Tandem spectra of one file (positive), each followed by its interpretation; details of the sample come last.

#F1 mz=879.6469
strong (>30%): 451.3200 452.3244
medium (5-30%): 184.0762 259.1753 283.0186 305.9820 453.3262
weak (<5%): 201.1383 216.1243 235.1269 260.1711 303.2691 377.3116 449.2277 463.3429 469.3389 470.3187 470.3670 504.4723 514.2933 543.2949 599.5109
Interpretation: Tentative composition C56H88NaO6+. Another ion of the same compound would help confirm this. Eluted at 8.1 min.

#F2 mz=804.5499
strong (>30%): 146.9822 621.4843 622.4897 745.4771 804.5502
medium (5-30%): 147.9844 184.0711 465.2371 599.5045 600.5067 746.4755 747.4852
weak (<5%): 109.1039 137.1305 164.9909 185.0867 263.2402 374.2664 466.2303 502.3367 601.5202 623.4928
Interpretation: Precursor loses C3H9N to 745.4771. A weak lead: PC 36:4, C44H80NO8P, [M+Na]+. Eluted at 8.1 min.

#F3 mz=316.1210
strong (>30%): 260.0580 316.1197
medium (5-30%): 107.0513 123.0791 135.1194 154.0179 197.0844 261.0607 262.0574 300.0901
weak (<5%): 119.0898 135.0829 141.0222 147.0819 156.0150 161.0807 163.1116 196.0775 217.0251 219.0326 231.0417 232.0517
Interpretation: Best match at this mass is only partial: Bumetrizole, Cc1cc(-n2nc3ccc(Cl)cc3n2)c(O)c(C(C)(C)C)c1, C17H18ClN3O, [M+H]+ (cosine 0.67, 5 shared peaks). Eluted at 8.2 min.

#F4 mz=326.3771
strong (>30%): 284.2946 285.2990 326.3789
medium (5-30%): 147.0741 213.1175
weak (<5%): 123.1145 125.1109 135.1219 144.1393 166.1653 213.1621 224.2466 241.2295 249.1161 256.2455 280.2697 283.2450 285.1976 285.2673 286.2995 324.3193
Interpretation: Tentative composition C22H48N+. A better scan would help confirm this. Eluted at 8.3 min.

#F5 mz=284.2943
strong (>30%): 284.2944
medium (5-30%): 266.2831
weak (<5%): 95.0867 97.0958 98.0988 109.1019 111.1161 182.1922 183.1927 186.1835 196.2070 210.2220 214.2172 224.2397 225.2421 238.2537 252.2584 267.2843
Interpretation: Precursor loses C2H6O to 238.2537. Composition C18H38NO+; not identified further. A better scan would help confirm this. Eluted at 8.4 min.

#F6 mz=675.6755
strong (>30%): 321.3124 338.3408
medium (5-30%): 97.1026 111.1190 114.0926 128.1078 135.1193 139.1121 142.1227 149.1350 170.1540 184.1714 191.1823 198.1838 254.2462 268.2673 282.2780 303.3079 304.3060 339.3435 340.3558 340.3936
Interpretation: Composition C44H87N2O2+; not identified further. A better scan would help confirm this. Eluted at 8.4 min.

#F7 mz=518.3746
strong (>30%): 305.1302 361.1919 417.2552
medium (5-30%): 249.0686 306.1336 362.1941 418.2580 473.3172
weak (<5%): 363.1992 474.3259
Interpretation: Precursor loses C2H7N to 473.3172. Tentative formulas, best first: C31H53NO3P+ 0.09. Eluted at 8.4 min.

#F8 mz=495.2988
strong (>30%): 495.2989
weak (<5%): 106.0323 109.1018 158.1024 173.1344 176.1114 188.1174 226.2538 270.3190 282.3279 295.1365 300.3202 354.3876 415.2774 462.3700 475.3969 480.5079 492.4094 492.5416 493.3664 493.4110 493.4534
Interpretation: Tentative composition C29H45NaO3P+. Another ion of the same compound would help confirm this. Eluted at 8.5 min.

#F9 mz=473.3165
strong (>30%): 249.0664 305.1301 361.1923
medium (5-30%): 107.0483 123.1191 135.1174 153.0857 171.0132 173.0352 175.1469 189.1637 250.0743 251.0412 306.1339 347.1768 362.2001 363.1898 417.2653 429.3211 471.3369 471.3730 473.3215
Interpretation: Likely formula C29H45O3P ([M+H]+, ion C29H46O3P+). A better scan would help confirm this. Eluted at 8.5 min.
Ranked candidates for C29H45O3P [M+H]+: bis(2,4-ditert-butylphenyl) methyl phosphite, COP(Oc1ccc(C(C)(C)C)cc1C(C)(C)C)Oc1ccc(C(C)(C)C)cc1C(C)(C)C (24%) | CC(C)(C)c1ccc(OP(C)(=O)Oc2ccc(C(C)(C)C)cc2C(C)(C)C)c(C(C)(C)C)c1 (7%) | Cc1cc(C(C)(C)C)c(OP(O)Oc2ccc(C(C)(C)C)cc2C(C)(C)C)c(C(C)(C)C)c1 (3%) | none of these (66%)

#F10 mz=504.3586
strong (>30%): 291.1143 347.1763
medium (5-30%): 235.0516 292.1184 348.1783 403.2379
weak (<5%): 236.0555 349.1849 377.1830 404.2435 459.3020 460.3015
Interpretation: [M+NH4]+ of C30H47O3P; best candidate, uncertain: bis(2,4-ditert-butylphenyl) ethyl phosphite, CCOP(Oc1ccc(C(C)(C)C)cc1C(C)(C)C)Oc1ccc(C(C)(C)C)cc1C(C)(C)C. A better scan would help confirm this. Eluted at 8.5 min.
Ranked candidates for C30H47O3P [M+NH4]+: bis(2,4-ditert-butylphenyl) ethyl phosphite, CCOP(Oc1ccc(C(C)(C)C)cc1C(C)(C)C)Oc1ccc(C(C)(C)C)cc1C(C)(C)C (58%) | none of these (42%)

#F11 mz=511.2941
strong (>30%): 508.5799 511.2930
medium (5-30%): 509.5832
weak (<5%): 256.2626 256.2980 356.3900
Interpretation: Composition C29H45NaO4P+; not identified further. Another ion of the same compound would help confirm this. Eluted at 8.5 min.

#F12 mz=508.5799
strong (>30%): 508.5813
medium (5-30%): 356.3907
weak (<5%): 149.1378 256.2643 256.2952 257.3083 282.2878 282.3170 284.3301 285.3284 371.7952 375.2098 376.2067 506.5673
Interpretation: Composition C35H74N+; not identified further. A better scan would help confirm this. Eluted at 8.6 min.

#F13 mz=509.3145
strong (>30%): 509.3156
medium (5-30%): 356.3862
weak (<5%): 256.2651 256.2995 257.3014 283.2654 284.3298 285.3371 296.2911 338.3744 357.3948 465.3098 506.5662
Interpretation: Composition C30H47NaO3P+; not identified further. Another ion of the same compound would help confirm this. Eluted at 8.6 min.

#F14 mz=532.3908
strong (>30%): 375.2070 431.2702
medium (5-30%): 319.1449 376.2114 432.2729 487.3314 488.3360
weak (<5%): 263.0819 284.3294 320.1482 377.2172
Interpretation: Tentative composition C32H55NO3P+. A better scan would help confirm this. Eluted at 8.6 min.

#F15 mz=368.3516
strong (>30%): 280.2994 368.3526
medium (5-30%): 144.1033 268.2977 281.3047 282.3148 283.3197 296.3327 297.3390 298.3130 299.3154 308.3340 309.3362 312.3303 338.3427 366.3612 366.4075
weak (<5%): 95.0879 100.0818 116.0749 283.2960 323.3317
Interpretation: Precursor loses CH2O to 338.3427. Tentative composition C23H46NO2+. A better scan would help confirm this. Eluted at 8.7 min.

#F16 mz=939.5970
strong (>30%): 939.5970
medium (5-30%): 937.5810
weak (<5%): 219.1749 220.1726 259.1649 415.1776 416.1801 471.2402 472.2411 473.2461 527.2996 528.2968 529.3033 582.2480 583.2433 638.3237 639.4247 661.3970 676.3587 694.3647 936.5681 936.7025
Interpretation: Tentative composition C56H84NaO10+. Another ion of the same compound would help confirm this. Eluted at 8.7 min.

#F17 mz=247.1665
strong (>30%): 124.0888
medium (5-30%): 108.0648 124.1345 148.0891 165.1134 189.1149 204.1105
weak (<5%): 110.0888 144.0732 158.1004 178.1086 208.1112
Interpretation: Tentative composition C12H19N6+. A better scan would help confirm this. Much of the strong signal is not assigned to this ion. Eluted at 8.8 min.

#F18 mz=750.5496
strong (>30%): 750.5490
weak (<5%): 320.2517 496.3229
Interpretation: Likely formula C41H77NO9 ([M+Na]+, ion C41H77NNaO9+). Eluted at 8.8 min.

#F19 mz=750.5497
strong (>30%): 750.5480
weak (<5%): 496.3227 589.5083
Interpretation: Tentative composition C41H77NNaO9+. A better scan would help confirm this. Eluted at 8.8 min.

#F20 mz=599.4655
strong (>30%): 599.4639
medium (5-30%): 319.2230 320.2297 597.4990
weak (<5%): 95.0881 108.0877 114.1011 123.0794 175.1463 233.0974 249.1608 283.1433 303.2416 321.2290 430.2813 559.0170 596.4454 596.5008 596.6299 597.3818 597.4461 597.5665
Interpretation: Tentative composition C36H64NaO5+. A better scan would help confirm this. Eluted at 8.8 min.

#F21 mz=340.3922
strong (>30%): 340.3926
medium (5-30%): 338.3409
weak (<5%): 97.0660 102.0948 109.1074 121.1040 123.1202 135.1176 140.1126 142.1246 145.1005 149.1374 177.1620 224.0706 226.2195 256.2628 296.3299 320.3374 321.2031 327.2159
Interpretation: Tentative composition C23H50N+. Possibly formed in the source. Eluted at 8.8 min.

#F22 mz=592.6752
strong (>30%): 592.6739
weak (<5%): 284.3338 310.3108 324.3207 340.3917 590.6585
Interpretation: Composition C41H86N+; not identified further. Eluted at 8.9 min.

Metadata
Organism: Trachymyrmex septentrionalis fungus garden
Acquired on: maXis
Material: fungus garden
Extract: dichloromethane:methanol 2:1
Method: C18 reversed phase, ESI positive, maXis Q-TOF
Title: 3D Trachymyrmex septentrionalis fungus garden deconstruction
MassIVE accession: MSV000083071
